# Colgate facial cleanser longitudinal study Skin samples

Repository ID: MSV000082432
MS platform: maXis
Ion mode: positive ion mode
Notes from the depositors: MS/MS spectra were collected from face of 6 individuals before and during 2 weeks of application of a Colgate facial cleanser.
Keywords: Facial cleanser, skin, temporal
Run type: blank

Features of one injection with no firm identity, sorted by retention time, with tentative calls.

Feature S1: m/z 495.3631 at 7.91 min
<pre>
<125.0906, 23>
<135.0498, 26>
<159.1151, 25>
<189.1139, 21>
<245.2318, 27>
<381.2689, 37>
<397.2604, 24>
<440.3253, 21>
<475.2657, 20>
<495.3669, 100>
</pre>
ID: The ion is C27H52NaO6+. This ion alone may not settle the call. Much of the strong signal is not assigned to this ion.

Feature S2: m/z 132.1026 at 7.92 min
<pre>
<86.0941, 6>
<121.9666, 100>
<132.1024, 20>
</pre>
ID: Ion formula probably C6H14NO2+. A better scan would help confirm this. Much of the strong signal is not assigned to this ion.

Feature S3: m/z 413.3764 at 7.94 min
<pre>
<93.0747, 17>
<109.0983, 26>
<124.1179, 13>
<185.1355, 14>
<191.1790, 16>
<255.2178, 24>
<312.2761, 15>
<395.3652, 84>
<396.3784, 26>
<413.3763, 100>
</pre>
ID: The ion is C29H49O+.

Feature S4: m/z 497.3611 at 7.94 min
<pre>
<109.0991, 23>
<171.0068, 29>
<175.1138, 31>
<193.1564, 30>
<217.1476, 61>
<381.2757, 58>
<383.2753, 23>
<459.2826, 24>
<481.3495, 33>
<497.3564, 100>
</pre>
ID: The ion is C30H50NaO4+. A better scan would help confirm this. Much of the strong signal is not assigned to this ion.

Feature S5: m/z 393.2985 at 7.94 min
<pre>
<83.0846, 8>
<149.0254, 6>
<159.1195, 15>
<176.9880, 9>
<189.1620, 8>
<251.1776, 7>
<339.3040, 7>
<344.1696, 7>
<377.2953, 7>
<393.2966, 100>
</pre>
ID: Ion formula probably C24H41O4+. A better scan would help confirm this.

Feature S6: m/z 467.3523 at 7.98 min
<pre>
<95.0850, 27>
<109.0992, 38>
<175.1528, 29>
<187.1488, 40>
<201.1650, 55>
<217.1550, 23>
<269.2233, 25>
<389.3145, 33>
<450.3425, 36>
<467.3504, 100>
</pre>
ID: Ion formula probably C31H47O3+. Much of the strong signal is not assigned to this ion.

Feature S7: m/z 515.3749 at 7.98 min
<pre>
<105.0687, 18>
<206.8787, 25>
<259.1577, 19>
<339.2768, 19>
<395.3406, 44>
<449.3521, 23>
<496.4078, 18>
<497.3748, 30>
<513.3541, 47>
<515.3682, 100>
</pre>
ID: Ion formula probably C32H51O5+. A better scan would help confirm this. Much of the strong signal is not assigned to this ion.

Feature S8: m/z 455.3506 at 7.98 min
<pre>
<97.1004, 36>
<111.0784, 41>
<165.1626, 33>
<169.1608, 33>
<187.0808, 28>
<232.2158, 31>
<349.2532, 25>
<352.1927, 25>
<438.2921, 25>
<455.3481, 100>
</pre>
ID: Ion formula probably C30H47O3+. Much of the strong signal is not assigned to this ion.

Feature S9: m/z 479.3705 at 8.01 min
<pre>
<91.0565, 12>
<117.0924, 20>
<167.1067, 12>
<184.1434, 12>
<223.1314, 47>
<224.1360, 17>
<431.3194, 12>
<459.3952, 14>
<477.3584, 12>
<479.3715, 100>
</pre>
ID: Ion formula probably C29H51O5+. A better scan would help confirm this.

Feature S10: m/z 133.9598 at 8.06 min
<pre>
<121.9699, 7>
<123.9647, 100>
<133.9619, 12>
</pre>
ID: Reads as inorganic or metal-containing ion. A better scan would help confirm this. Estimated probability 0.70.

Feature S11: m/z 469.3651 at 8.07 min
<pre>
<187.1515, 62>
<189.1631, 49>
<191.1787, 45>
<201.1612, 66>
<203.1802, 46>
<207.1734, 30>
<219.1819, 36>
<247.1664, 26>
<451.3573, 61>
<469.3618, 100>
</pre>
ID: Precursor loses H2O to 451.3573.

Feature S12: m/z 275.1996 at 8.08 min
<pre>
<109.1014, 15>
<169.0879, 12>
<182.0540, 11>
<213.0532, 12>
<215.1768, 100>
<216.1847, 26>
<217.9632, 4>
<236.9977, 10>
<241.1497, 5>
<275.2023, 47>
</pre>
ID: Ion formula probably C18H27O2+. A better scan would help confirm this. Much of the strong signal is not assigned to this ion.

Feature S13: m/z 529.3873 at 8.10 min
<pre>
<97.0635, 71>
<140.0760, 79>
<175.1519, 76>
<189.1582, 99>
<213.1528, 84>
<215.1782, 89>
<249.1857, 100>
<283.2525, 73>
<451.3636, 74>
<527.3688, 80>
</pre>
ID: The ion is C33H53O5+. A better scan would help confirm this. Much of the strong signal is not assigned to this ion.

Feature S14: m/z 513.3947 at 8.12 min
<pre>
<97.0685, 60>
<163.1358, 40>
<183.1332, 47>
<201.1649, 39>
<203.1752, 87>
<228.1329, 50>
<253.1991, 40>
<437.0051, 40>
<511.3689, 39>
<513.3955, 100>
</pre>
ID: The ion is C33H53O4+. A better scan would help confirm this. Much of the strong signal is not assigned to this ion.

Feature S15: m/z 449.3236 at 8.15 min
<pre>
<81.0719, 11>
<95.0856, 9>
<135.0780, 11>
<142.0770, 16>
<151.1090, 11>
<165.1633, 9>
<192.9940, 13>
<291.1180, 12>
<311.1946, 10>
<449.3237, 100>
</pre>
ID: Ion formula probably C25H46NaO5+. This ion alone may not settle the call.
